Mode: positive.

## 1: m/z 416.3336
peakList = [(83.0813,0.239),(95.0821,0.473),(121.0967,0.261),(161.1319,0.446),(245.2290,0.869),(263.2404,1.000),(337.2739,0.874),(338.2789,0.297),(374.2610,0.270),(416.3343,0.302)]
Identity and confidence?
Low-mass fragments fit 161.1319 C12H17+, 121.0967 C4H13N2O2+. Observed at 553 s.

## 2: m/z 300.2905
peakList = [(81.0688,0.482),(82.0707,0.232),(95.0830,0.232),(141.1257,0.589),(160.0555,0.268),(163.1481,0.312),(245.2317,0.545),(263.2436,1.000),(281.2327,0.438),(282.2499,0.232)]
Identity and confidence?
Ion formula C18H38NO2+; adduct and structure open. Observed at 636 s.

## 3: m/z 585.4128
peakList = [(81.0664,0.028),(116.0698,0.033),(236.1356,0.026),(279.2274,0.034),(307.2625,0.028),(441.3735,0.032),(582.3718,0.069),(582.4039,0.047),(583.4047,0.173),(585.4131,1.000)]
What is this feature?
Low-mass fragments fit 116.0698 C5H10NO2+. Observed at 604 s.

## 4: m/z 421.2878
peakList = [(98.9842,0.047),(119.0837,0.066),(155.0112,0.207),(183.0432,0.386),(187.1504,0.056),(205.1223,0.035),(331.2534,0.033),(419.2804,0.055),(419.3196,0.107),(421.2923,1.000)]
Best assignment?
No confident match or formula. Observed at 536 s.

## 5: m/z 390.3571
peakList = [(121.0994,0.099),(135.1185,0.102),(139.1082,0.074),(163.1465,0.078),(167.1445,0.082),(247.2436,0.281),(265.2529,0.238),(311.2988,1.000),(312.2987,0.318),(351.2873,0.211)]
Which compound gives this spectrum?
Tentative composition C22H48NO4+. Much of the strong signal is not assigned to this ion. Observed at 625 s.

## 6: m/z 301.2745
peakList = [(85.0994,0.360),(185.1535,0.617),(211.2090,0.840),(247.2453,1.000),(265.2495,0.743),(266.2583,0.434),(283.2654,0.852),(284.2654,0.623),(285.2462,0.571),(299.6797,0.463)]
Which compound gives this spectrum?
Tentative composition C18H37O3+. Much of the strong signal is not assigned to this ion. Observed at 510 s.

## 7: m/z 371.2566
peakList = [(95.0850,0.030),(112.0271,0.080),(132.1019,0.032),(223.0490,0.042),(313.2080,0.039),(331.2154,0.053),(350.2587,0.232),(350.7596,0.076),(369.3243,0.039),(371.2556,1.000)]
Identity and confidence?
Low-mass fragments fit 132.1019 C6H14NO2+, 95.0850 C7H11+. Observed at 573 s.

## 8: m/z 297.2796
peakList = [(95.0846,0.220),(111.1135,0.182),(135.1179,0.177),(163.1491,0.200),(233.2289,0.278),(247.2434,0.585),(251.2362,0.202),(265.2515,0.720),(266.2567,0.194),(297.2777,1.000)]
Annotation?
Ion formula C19H37O2+; adduct and structure open. Observed at 595 s.

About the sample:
Species: Mus musculus
MS platform: maXis
Time: 6 months
Material: feces
Extract: ethanol-water (9:1)
Strain: C57Bl/6
Genotype: Cd8a knockout
Treatment: high-fat diet
Antibiotics: none
Health: NASH, obesity, CD8KO
Method: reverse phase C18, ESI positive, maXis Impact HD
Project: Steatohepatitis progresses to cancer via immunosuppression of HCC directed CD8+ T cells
